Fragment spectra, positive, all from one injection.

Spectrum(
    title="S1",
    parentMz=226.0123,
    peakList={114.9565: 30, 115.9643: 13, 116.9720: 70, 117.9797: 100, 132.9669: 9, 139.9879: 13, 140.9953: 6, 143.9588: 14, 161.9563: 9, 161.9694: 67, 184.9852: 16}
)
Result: Likely inorganic or metal-containing ion. Retention time: 9.1 min.

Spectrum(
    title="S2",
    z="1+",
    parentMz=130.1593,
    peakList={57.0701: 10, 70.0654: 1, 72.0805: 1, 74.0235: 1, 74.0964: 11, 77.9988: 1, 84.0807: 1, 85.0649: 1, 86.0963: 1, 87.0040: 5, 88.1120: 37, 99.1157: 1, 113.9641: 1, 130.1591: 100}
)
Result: Composition C8H20N+; not identified further. Class: Organonitrogen compounds. A better scan would help confirm this. Retention time: 9.0 min.
Peak formulas, by exact mass: 130.1591 C8H20N+ precursor | 88.1120 C5H14N+ | 74.0964 C4H12N+ | 57.0701 C4H9+

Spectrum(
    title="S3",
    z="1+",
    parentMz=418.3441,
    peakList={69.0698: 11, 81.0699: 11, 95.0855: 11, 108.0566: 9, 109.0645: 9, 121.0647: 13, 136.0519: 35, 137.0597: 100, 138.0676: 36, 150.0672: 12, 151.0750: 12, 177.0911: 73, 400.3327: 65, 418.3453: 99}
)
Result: Best ion formula, uncertain: C27H45O3+. The selected precursor is its M+1 isotope peak. Retention time: 9.0 min.

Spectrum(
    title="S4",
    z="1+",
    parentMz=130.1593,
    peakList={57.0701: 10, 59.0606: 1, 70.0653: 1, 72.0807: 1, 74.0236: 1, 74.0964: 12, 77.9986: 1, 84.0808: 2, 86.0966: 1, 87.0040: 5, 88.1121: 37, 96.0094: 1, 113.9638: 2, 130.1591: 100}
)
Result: Composition C8H20N+; not identified further. Class: Organonitrogen compounds. A better scan would help confirm this. Retention time: 9.1 min.
Peak formulas, by exact mass: 130.1591 C8H20N+ precursor | 88.1121 C5H14N+ | 74.0964 C4H12N+ | 57.0701 C4H9+

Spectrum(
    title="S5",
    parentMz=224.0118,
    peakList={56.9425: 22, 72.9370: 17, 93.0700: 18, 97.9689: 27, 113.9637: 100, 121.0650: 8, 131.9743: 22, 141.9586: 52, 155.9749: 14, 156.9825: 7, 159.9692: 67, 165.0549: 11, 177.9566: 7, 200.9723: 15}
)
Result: Likely inorganic or metal-containing ion. Retention time: 9.0 min.

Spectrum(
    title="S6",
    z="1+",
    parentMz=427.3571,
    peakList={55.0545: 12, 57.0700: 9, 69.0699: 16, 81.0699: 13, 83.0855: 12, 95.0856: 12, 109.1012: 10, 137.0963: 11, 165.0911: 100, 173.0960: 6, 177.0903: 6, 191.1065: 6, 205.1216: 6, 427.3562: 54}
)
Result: [M+H]+ of C29H46O2; a weak lead is CC(C)=CCCC(C)=CCCC(C)CCCC1(C)CCc2c(C)c(O)c(C)c(C)c2O1 or something close to it. Class: Prenol lipids. Retention time: 9.0 min.
Ranked candidates for C29H46O2 [M+H]+: CC(C)=CCCC(C)=CCCC(C)CCCC1(C)CCc2c(C)c(O)c(C)c(C)c2O1 33% | something else 67%
Peak formulas, by exact mass: 427.3562 C29H47O2+ precursor | 205.1216 C13H17O2+ | 191.1065 C12H15O2+ | 177.0903 C11H13O2+ | 173.0960 C12H13O+ | 165.0911 C10H13O2+ | 137.0963 C9H13O+ | 109.1012 C8H13+ | 95.0856 C7H11+ | 83.0855 C6H11+ | 81.0699 C6H9+ | 69.0699 C5H9+ | 57.0700 C4H9+ | 55.0545 C4H7+

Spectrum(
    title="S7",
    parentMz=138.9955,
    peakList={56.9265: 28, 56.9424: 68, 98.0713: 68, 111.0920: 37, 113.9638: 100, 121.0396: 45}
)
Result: Reads as iron adduct ion (FeC4H7N2+). Retention time: 9.1 min.

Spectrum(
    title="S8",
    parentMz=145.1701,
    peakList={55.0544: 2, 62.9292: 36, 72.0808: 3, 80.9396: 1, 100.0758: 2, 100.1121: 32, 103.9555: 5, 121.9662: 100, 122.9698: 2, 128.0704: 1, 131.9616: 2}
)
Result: C8H21N2+; most likely C8H20N2 as [M+H]+. No structure assigned. Some main peaks are unassigned, so the spectrum may be mixed. Retention time: 9.1 min.

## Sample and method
Organism or sample type: Mus musculus
Mass spectrometer: Q Exactive
Title: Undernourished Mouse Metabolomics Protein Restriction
